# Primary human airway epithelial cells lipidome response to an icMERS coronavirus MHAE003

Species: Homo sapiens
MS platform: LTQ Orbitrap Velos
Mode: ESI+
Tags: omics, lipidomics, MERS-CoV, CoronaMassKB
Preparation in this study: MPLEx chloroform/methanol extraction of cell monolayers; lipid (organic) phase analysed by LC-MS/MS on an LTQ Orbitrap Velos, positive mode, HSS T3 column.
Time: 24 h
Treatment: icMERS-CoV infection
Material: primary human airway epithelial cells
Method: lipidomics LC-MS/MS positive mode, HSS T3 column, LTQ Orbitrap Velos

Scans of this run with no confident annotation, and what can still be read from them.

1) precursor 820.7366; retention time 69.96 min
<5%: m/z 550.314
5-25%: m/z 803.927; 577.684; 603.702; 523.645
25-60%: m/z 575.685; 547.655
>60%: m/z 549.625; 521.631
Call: Ion formula probably C51H98NO6+.

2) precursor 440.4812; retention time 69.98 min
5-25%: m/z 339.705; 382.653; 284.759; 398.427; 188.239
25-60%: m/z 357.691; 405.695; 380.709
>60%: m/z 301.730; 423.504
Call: Ion formula probably C29H62NO+. A better scan would help confirm this. Much of the strong signal is not assigned to this ion.

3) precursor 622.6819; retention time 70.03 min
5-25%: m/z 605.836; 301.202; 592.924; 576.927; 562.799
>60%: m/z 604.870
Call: Reads as inorganic or metal-containing ion. A better scan would help confirm this. (p = 0.78)

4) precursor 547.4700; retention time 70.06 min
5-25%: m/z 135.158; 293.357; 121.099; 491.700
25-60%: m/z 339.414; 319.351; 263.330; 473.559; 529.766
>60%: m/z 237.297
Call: Ion formula C35H63O4+; adduct and structure open. A better scan would help confirm this.

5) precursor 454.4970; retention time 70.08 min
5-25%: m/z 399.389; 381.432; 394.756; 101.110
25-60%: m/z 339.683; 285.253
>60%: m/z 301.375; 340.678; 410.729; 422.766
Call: Ion formula C30H64NO+; adduct and structure open. A better scan would help confirm this.

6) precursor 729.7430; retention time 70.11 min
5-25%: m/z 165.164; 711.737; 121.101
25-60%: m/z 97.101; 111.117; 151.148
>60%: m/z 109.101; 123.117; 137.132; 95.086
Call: Neutral losses: H2O to 711.737. Small ions: 165.164 C12H21+, 151.148 C11H19+, 137.132 C10H17+, 123.117 C9H15+, 121.101 C9H13+, 111.117 C8H15+, 109.101 C8H13+, 97.101 C7H13+, 95.086 C7H11+. Tentative formulas, best first: C50H97O2+ (97% of fragment height).

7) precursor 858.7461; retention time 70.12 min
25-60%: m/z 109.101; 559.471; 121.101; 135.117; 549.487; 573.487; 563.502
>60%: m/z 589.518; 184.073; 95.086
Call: Small ions: 135.117 C10H15+, 121.101 C9H13+, 109.101 C8H13+, 95.086 C7H11+.

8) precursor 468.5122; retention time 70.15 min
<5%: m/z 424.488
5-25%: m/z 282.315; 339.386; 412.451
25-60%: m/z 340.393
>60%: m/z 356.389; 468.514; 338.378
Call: C31H66NO+; most likely C31H66NO as [M]+. No structure assigned. (p = 0.85).
Peak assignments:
- 282.315 C19H40N+
- 338.378 C23H48N+
- 340.393 C23H50N+
- 356.389 C23H50NO+
- 412.451 C27H58NO+ loss of C4H8
- 468.514 C31H66NO+ precursor

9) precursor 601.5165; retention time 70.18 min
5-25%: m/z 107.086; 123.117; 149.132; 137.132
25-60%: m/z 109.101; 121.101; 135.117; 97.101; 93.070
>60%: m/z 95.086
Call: C39H69O4+; most likely C39H70O5 as [M+H-H2O]+. No structure assigned. (p = 0.84).
Peak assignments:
- 93.070 C7H9+
- 95.086 C7H11+
- 97.101 C7H13+
- 107.086 C8H11+
- 109.101 C8H13+
- 121.101 C9H13+
- 123.117 C9H15+
- 135.117 C10H15+
- 137.132 C10H17+
- 149.132 C11H17+

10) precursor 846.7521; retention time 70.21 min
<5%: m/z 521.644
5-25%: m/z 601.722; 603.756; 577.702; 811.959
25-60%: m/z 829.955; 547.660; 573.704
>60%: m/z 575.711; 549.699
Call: Ion formula C53H100NO6+; adduct and structure open. A better scan would help confirm this.

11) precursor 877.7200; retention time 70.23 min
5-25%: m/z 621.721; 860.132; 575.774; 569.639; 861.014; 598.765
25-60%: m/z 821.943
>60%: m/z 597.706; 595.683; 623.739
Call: Ion formula probably C55H98NaO6+. A better scan would help confirm this.

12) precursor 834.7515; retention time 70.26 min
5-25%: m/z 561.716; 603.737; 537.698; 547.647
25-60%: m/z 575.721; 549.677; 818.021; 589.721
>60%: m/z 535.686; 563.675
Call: Ion formula C52H100NO6+; adduct and structure open. A better scan would help confirm this.

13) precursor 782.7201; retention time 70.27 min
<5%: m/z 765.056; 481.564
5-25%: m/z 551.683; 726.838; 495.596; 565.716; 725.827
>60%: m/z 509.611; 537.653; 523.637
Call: Ion formula C48H96NO6+; adduct and structure open. A better scan would help confirm this.

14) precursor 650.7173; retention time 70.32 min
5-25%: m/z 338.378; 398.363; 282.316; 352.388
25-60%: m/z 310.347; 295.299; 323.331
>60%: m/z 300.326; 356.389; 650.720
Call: Tentative formulas, best first: C44H92NO+ (76% of fragment height).

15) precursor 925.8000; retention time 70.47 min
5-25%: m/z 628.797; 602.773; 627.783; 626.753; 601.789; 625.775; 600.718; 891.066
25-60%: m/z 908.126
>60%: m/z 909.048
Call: Ion formula probably C59H106NO6+. What was isolated is the M+1 isotope of that ion.

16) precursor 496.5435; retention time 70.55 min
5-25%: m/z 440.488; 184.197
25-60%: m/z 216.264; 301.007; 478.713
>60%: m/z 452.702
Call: Ion formula C33H70NO+; adduct and structure open. A better scan would help confirm this.

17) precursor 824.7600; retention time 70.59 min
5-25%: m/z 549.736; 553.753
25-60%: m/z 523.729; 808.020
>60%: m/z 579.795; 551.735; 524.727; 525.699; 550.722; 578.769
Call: Ion formula probably C51H100NO6+. What was isolated is the M+2 isotope of that ion.

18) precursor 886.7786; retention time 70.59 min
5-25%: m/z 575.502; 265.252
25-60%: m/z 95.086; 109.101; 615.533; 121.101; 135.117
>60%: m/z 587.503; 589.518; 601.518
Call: C56H104NO6+; most likely C56H100O6 as [M+NH4]+. No structure assigned. A better scan would help confirm this. (p = 0.78).
Peak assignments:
- 95.086 C7H11+
- 109.101 C8H13+
- 121.101 C9H13+
- 135.117 C10H15+
- 265.252 C18H33O+
- 575.502 C37H67O4+
- 587.503 C38H67O4+
- 589.518 C38H69O4+
- 601.518 C39H69O4+
- 615.533 C40H71O4+

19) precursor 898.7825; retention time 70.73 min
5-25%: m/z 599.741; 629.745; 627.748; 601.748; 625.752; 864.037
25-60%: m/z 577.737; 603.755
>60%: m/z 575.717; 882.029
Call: Ion formula probably C57H104NO6+. A better scan would help confirm this.

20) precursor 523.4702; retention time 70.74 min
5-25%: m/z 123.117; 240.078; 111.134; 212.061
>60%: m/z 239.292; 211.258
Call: Ion formula C33H63O4+; adduct and structure open. A better scan would help confirm this.

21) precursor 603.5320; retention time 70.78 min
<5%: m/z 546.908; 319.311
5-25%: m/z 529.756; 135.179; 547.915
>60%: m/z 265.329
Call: Ion formula probably C39H71O4+. A better scan would help confirm this.

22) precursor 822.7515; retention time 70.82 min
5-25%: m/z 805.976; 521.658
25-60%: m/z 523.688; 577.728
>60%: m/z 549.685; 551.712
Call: Ion formula probably C51H100NO6+.

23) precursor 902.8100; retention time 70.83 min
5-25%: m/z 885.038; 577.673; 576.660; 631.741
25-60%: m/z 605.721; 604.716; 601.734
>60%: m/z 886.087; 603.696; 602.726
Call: Ion formula C57H108NO6+; adduct and structure open. A better scan would help confirm this.

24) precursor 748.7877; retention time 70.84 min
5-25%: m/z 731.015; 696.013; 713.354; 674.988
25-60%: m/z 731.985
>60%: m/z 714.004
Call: Ion formula probably C50H102NO2+. A better scan would help confirm this. Much of the strong signal is not assigned to this ion.

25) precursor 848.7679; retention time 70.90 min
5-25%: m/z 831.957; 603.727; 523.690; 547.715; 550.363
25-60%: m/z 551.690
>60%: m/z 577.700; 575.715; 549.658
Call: Ion formula probably C53H102NO6+.

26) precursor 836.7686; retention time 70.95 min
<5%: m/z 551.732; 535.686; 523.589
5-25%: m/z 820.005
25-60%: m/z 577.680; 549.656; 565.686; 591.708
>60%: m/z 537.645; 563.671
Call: Ion formula C52H102NO6+; adduct and structure open. A better scan would help confirm this.

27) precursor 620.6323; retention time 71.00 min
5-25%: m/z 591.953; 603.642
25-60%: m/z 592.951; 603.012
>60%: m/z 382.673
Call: Ion formula probably C41H82NO2+. A better scan would help confirm this.

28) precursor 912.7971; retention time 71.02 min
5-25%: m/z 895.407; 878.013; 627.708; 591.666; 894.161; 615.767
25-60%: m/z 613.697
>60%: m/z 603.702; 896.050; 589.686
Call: Ion formula probably C58H106NO6+.

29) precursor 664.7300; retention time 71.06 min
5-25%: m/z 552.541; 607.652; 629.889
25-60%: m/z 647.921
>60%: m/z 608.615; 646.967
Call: Reads as inorganic or metal-containing ion. (p = 0.80)

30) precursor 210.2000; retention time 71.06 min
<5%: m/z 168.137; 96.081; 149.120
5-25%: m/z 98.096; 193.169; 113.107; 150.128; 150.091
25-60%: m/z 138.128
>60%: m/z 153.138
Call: No annotation.

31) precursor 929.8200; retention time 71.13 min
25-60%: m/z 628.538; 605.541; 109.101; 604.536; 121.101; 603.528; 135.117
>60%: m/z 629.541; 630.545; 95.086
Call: Small ions: 135.117 C10H15+, 121.101 C9H13+, 109.101 C8H13+, 95.086 C7H11+.

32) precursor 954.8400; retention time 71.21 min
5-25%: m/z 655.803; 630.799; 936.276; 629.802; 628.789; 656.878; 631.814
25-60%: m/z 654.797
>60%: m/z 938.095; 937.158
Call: Ion formula probably C61H110NO6+. What was isolated is the M+2 isotope of that ion.

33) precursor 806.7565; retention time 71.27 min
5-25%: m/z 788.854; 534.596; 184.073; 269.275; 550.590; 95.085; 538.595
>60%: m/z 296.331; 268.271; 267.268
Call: Ion formula probably C51H100NO5+. A better scan would help confirm this. (p = 0.75).
Peak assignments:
- 95.085 C7H11+
- 184.073 C9H12O4+•
- 267.268 C18H35O+
- 296.331 C20H42N+
- 534.596 C37H76N+
- 538.595 C36H76NO+
- 550.590 C37H76NO+

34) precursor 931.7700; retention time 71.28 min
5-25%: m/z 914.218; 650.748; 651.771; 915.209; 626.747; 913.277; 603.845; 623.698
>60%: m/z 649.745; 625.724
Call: Ion formula C59H104NaO6+; adduct and structure open. A better scan would help confirm this.
